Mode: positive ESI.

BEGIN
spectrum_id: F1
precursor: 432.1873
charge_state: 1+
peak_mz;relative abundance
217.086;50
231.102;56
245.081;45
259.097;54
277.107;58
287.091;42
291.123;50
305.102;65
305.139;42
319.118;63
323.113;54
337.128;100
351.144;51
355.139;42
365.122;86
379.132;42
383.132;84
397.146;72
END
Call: C19H30NO10+; most likely C19H26O10 as [M+NH4]+. No structure assigned. It comes off at 367 s.

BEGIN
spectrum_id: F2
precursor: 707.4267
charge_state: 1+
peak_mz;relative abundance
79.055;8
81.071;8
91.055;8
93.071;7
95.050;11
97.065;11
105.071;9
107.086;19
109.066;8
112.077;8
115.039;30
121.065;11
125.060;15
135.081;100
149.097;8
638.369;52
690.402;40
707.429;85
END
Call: Precursor loses NH3 to 690.402. Ranked ion formulas (unconfirmed): C41H59N2O8+, score 0.65. Under C41H59N2O8+: main product ions: 690.402 C41H56NO8+, 638.369 C37H52NO8+, 149.097 C10H13O+, 135.081 C9H11O+, 125.060 C7H9O2+, 121.065 C8H9O+, 115.039 C5H7O3+, 112.077 C6H10NO+, 109.066 C7H9O+, 107.086 C8H11+, 105.071 C8H9+, 97.065 C6H9O+, 95.050 C6H7O+, 93.071 C7H9+, 91.055 C7H7+, 81.071 C6H9+, 79.055 C6H7+. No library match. It comes off at 437 s.

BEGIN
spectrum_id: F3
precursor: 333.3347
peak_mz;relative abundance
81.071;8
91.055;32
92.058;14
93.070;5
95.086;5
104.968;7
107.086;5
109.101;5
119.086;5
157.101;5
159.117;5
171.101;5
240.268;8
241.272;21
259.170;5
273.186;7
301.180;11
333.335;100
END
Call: Ion formula C23H42N+; adduct and structure open. What was isolated is the M+1 isotope of that ion. It comes off at 628 s.

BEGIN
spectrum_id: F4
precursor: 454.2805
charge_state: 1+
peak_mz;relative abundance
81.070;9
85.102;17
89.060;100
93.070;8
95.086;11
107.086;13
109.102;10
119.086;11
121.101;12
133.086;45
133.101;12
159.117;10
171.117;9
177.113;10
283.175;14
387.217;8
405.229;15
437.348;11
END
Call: C24H40NO7+; most likely C24H36O7 as [M+NH4]+. No structure assigned. It comes off at 633 s.
Peaks:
405.229: C23H33O6+
387.217: C23H31O5+
283.175: C12H27O7+
171.117: C13H15+
159.117: C12H15+
133.101: C10H13+
121.101: C9H13+
119.086: C9H11+
109.102: C8H13+
107.086: C8H11+
95.086: C7H11+
93.070: C7H9+
85.102: C6H13+
81.070: C6H9+

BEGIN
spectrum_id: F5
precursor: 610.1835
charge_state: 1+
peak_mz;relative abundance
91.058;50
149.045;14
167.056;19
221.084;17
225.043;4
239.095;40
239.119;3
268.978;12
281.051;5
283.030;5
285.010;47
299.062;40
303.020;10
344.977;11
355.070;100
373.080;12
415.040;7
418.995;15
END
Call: Reads as siloxane background ion. It comes off at 672 s.

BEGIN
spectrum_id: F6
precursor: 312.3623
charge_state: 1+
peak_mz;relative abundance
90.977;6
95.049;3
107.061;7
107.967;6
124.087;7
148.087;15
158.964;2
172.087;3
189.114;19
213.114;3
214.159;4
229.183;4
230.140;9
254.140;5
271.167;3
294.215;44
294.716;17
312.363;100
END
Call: Small ions: 107.061 C6H7N2+, 95.049 C6H7O+. Formula: undetermined. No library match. It comes off at 783 s.

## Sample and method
Source given for the study: environmental samples
Mass spectrometer: Q Exactive
Preparation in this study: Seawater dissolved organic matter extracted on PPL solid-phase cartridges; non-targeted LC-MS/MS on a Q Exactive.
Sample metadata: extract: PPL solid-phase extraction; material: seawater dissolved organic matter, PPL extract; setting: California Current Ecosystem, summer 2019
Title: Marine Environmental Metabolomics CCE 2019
